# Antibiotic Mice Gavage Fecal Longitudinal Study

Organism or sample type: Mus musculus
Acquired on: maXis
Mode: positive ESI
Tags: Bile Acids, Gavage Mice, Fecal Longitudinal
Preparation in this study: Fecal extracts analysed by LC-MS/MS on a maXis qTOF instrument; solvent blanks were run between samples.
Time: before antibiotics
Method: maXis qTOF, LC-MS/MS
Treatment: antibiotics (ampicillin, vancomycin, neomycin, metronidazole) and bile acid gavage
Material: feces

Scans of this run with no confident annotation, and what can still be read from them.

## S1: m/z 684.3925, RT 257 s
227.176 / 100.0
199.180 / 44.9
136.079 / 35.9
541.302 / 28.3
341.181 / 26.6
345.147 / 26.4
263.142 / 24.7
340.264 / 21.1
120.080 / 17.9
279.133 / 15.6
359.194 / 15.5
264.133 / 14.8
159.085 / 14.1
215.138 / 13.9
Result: Small ions: 120.080 C8H10N+. Often a marker: 120.080 (phenylalanine immonium); isomers are possible.

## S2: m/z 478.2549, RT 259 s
120.081 / 100.0 <C8H10N+>
188.127 / 47.1 <C9H18NO3+>
116.072 / 27.8
181.102 / 17.8 <C14H13+>
187.145 / 15.8 <C9H19N2O2+>
285.173 / 15.2 <C18H23NO2+•>
159.121 / 14.3
130.051 / 13.7 <C8H6N2+•>
225.162 / 13.0 <C17H21+>
216.122 / 11.8 <C10H18NO4+>
147.117 / 11.5 <C11H15+>
107.087 / 10.7
213.087 / 10.2 <C9H13N2O4+>
135.115 / 9.6
Result: Tentative composition C24H36N3O7+.

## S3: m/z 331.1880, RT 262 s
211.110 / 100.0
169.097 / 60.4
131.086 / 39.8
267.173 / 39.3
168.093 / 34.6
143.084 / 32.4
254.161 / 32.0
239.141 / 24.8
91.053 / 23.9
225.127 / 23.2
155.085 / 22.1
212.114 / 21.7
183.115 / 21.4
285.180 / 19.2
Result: Mass differences fit CH2O2 + H2O to 267.173. Small ions: 91.053 C7H7+. Often a marker: 91.053 (benzyl or tropylium); isomers are possible.

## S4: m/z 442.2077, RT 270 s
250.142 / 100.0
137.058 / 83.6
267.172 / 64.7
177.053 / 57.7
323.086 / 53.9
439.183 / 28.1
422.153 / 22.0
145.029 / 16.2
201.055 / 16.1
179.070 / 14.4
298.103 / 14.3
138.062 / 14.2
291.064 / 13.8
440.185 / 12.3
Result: No annotation.

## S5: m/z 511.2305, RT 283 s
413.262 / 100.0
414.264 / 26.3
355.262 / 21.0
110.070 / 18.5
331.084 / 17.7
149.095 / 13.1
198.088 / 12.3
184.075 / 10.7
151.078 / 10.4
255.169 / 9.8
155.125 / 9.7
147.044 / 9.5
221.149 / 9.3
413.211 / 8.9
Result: Tentative composition C24H40NaO8S+. This scan alone may not settle the call.

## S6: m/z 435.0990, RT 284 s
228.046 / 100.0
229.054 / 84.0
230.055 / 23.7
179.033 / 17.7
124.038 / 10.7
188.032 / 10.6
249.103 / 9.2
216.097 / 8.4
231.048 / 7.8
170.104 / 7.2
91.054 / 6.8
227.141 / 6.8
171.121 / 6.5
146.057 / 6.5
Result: Small ions: 91.054 C7H7+. Formula candidates: C21H20N2NaO5S+ (score 0.20, explains 93%).

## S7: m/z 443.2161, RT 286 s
137.059 / 100.0 <C8H9O2+>
267.171 / 39.8 <C14H23N2O3+ loss of C10H8O3>
250.142 / 21.0 <C14H20NO3+ loss of C10H11NO3>
177.054 / 17.9 <C10H9O3+>
441.238 / 13.2
353.099 / 9.8
268.168 / 8.7 <C18H22NO+ loss of C6H9NO5>
441.190 / 8.3
389.267 / 8.1
116.071 / 7.7 <C5H10NO2+>
173.125 / 7.1
325.106 / 7.0 <C19H17O5+ loss of C5H14N2O>
176.113 / 6.8
407.217 / 6.8
Result: Tentative composition C24H31N2O6+.

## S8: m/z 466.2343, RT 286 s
225.159 / 100.0 <C12H21N2O2+>
181.132 / 71.7 <C10H17N2O+>
169.132 / 39.0
124.112 / 37.9 <C8H14N+>
112.076 / 35.3 <C6H10NO+>
228.046 / 24.9 <C13H10NOS+>
86.095 / 23.3 <C5H12N+>
273.162 / 22.3
182.138 / 20.6
279.168 / 19.4
229.137 / 15.0 <C11H21N2OS+>
160.079 / 13.6 <C7H14NOS+>
197.127 / 13.1 <C10H17N2O2+>
113.070 / 12.8 <C5H9N2O+>
Result: Likely formula C23H35N3O5S ([M+H]+, ion C23H36N3O5S+).

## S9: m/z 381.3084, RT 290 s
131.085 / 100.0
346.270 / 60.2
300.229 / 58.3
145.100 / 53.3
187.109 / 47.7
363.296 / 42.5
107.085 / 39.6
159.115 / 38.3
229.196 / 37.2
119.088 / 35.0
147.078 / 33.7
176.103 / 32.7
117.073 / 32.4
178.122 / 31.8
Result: Mass differences fit H2O to 363.296. Small ions: 131.085 C10H11+, 107.085 C8H11+.

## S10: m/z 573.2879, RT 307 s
283.162 / 100.0
284.166 / 29.9
170.081 / 23.8 <C8H12NO3+>
311.157 / 19.2 <C10H23N4O7+>
263.134 / 16.7 <C9H19N4O5+>
237.154 / 8.6 <C8H21N4O4+>
267.138 / 6.7 <C18H19O2+>
239.134 / 6.6 <C7H19N4O5+>
120.079 / 6.6
154.050 / 6.2 <C7H8NO3+>
233.157 / 5.6
281.142 / 5.6
312.160 / 5.4
161.128 / 5.0 <C7H17N2O2+>
Result: Tentative composition C29H41N4O8+. This scan alone may not settle the call.

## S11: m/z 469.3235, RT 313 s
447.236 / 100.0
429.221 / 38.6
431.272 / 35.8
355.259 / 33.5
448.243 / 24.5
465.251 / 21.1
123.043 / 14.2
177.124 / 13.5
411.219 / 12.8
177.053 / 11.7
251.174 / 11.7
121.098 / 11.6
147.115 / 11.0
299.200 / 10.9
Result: Not annotated.

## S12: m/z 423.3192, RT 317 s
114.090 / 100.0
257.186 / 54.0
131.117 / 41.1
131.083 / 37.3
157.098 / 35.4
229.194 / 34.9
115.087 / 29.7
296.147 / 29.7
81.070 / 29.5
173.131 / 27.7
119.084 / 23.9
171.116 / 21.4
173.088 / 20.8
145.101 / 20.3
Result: Small ions: 145.101 C11H13+, 115.087 C5H11N2O+, 81.070 C6H9+.

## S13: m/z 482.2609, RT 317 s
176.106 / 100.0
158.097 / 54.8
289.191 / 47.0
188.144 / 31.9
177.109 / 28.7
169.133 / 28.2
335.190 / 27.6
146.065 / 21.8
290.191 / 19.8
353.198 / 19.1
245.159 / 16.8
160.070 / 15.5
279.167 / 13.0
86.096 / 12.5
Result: Small ions: 86.096 C5H12N+.

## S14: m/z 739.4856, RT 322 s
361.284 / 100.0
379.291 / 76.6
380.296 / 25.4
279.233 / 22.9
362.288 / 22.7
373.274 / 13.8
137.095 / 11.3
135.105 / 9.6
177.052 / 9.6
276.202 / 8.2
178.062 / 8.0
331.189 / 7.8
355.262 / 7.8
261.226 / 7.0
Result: Not annotated.

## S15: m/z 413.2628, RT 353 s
413.263 / 100.0 <precursor>
147.116 / 19.5
159.116 / 17.4 <C12H15+>
145.097 / 16.0
161.133 / 15.4 <C12H17+>
133.098 / 14.4
109.101 / 10.7 <C8H13+>
187.146 / 10.0
213.163 / 8.8 <C16H21+>
107.085 / 8.3 <C8H11+>
135.118 / 8.2
121.105 / 7.9
149.094 / 7.9 <C8H14NaO+>
397.303 / 7.5
Result: Tentative composition C24H38NaO4+. This ion alone may not settle the call.

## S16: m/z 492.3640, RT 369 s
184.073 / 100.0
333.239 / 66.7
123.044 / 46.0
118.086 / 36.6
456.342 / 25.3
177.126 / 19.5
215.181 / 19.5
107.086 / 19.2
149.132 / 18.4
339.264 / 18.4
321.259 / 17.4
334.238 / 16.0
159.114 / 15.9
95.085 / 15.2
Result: Mass differences fit 2 H2O to 456.342. Small ions: 149.132 C11H17+, 123.044 C7H7O2+, 118.086 C5H12NO2+, 107.086 C8H11+, 95.085 C7H11+.

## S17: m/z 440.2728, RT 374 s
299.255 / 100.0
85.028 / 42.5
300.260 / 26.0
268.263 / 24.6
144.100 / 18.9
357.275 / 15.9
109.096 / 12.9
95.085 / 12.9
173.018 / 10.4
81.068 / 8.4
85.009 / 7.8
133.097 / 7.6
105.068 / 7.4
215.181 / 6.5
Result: Mass differences fit C2H8NO4P to 299.255. Small ions: 133.097 C5H13N2O2+, 95.085 C7H11+, 85.028 C4H5O2+.

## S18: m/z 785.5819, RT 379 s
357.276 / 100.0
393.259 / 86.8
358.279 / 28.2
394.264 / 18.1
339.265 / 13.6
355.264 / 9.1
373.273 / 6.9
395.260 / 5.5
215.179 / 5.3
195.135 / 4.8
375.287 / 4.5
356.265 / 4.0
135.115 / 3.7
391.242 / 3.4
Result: Tentative composition C48H79O8+. What was isolated is the M+2 isotope of that ion.

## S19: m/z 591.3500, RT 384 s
222.125 / 100.0 <C13H18O3+•>
335.209 / 73.5
188.143 / 31.4 <C13H18N+>
363.202 / 22.3 <C18H27N4O4+>
336.209 / 21.2 <C23H28O2+•>
277.089 / 13.5 <C21H11N+•>
116.069 / 10.5
229.151 / 9.7
223.127 / 9.0
364.195 / 8.7
476.289 / 7.9 <C29H38N3O3+ loss of C5H9NO2>
189.143 / 7.7
130.066 / 7.1
591.347 / 6.8 <precursor>
Result: Tentative composition C34H47N4O5+.

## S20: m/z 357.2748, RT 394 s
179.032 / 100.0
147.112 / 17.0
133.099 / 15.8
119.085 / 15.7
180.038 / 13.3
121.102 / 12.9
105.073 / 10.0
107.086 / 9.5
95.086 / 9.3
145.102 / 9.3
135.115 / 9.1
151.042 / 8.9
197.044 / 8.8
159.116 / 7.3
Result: Small ions: 147.112 C6H15N2O2+, 119.085 C9H11+, 107.086 C8H11+, 95.086 C7H11+.

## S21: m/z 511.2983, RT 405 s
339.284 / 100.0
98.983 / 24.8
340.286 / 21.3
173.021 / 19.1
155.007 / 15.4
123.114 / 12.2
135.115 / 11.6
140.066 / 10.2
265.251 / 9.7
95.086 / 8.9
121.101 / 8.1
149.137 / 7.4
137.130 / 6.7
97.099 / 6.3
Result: Small ions: 121.101 C9H13+, 95.086 C7H11+.

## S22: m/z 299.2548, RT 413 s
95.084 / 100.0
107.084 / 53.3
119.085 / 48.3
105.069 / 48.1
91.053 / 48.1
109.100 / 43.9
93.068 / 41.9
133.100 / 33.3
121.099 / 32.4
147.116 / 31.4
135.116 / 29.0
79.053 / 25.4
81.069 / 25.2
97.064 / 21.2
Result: Unassigned.

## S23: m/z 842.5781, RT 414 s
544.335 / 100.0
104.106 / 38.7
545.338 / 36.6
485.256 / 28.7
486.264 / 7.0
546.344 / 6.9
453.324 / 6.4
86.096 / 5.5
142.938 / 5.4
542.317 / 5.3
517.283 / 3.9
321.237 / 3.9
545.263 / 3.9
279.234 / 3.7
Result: Small ions: 104.106 C5H14NO+, 86.096 C5H12N+. Often a marker: 104.106 (choline); isomers are possible.

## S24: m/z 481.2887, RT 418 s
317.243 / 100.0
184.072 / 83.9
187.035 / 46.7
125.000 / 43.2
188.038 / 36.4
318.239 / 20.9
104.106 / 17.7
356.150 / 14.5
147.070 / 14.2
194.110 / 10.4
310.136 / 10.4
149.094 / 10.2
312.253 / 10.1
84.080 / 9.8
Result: Small ions: 104.106 C5H14NO+, 84.080 C5H10N+. Often a marker: 104.106 (choline); isomers are possible.

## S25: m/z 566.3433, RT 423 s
146.059 / 100.0 <C9H8NO+>
165.091 / 55.4 <C10H13O2+>
174.051 / 29.7
192.060 / 23.0
161.132 / 14.3 <C12H17+>
193.067 / 12.5
147.068 / 12.2 <C9H9NO+•>
357.273 / 11.2
126.022 / 10.9
137.095 / 10.3 <C9H13O+>
275.205 / 8.6
188.071 / 8.3 <C11H10NO2+>
177.054 / 7.6 <C10H9O3+>
293.206 / 7.6
Result: Likely formula C34H47NO6 ([M+H]+, ion C34H48NO6+). This scan alone may not settle the call.
Ranked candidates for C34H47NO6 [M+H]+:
- CC(CCC(=O)O)C1CCC2C3C(O)CC4CC(OC(=O)CC5C(=O)Nc6ccccc65)CCC4(C)C3CCC12C (in silico) 0.11
- CC(CCC(=O)O)C1CCC2C3CC(O)C4CC(OC(=O)CC5C(=O)Nc6ccccc65)CCC4(C)C3CCC12C (in silico) 0.03
- something else 0.86

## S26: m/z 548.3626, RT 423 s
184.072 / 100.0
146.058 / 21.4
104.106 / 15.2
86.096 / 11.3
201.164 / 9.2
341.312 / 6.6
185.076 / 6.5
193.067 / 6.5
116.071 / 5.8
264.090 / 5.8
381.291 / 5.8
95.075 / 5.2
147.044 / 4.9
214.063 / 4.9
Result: Small ions: 116.071 C5H10NO2+, 86.096 C5H12N+.

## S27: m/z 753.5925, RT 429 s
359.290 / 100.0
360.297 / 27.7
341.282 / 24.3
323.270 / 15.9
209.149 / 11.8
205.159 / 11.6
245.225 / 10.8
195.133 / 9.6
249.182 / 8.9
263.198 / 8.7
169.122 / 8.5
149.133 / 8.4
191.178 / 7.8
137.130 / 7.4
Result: Small ions: 149.133 C11H17+.

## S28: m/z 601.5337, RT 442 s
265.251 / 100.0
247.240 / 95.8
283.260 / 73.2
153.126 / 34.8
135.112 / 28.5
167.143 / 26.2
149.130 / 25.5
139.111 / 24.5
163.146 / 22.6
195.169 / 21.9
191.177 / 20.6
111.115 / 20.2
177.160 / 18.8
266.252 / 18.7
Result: Small ions: 135.112 C5H15N2O2+.

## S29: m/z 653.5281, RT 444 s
261.217 / 100.0
265.249 / 49.3
247.240 / 36.5 <C18H31+>
163.147 / 32.0 <C12H19+>
283.262 / 28.1 <C18H35O2+>
149.133 / 27.5 <C11H17+>
135.117 / 24.2 <C10H15+>
121.100 / 19.1 <C9H13+>
243.210 / 19.1 <C18H27+>
262.224 / 16.8
181.158 / 15.8 <C12H21O+>
95.085 / 15.6 <C7H11+>
123.116 / 15.3 <C9H15+>
335.251 / 14.8
Result: Tentative composition C39H73O7+.
